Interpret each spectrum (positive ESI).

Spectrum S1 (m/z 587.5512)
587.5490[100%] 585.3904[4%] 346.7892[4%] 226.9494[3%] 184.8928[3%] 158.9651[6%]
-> Reads as inorganic or metal-containing ion. Retention time: 9.6 min.

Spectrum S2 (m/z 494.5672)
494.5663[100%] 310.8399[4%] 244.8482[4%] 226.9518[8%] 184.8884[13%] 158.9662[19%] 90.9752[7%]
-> Tentative composition C34H72N+. A better scan would help confirm this. Retention time: 9.6 min.

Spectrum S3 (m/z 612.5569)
612.5537[35%][C37H74NO5+ (precursor)] 610.7374[11%] 610.4064[39%] 610.0696[29%] 327.3409[10%] 311.3016[5%] 310.3123[12%][C20H40NO+] 299.3062[10%] 284.2675[23%] 283.2640[100%][C18H35O2+] 282.2831[9%] 256.2355[15%] 255.2322[94%][C16H31O2+] 226.9497[6%]
-> Likely formula C37H74NO5 ([M]+, ion C37H74NO5+). A better scan would help confirm this. Retention time: 9.6 min.
Candidates for C37H74NO5 [M]+, with the chance of each: CCCCCCCCCCCCCCCC(=O)OCC[N+](C)(CCO)CCOC(=O)CCCCCCCCCCCCC (in silico) (0.15) | none of these (0.85)

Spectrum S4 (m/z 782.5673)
782.5689[50%][C42H82NNaO8P+ (precursor)] 780.5455[21%] 724.4913[12%][C38H72NNaO8P+ (C4H10 lost)] 723.4924[28%][C39H73NaO8P+ (C3H9N lost)] 721.4766[18%] 600.5031[9%] 599.5020[25%] 597.4903[12%] 577.5184[24%] 575.5058[10%] 184.0742[100%] 164.9906[7%] 146.9823[64%][C2H5NaO4P+] 86.0968[12%][C5H12N+]
-> Tentative composition C42H82NNaO8P+. Retention time: 9.9 min.

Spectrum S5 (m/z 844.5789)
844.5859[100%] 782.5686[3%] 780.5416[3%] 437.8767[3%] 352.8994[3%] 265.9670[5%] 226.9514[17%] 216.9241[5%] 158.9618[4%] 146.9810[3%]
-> Tentative composition C47H84NNaO8P+. A better scan would help confirm this. Retention time: 10.0 min.

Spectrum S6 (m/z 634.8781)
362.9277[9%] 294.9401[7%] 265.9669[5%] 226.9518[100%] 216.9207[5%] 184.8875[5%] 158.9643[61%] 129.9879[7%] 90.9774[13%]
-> Reads as inorganic or metal-containing ion. Retention time: 10.1 min.

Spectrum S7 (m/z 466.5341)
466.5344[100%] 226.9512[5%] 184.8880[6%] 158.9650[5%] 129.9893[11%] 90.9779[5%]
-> Reads as inorganic or metal-containing ion. Retention time: 10.2 min.

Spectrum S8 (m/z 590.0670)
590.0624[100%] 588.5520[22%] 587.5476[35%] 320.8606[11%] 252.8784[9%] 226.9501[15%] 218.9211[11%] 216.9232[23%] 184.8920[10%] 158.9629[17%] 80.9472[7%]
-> Reads as inorganic or metal-containing ion. Retention time: 10.2 min.

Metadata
Source: Mus musculus
Instrument: impact
Study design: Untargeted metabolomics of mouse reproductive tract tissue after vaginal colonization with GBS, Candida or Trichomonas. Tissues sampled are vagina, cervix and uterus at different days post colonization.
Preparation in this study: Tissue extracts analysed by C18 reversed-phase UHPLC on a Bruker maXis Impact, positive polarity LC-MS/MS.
Method: C18 RP-UHPLC positive maXis Impact
Material: cervix
Treatment: Candida colonization
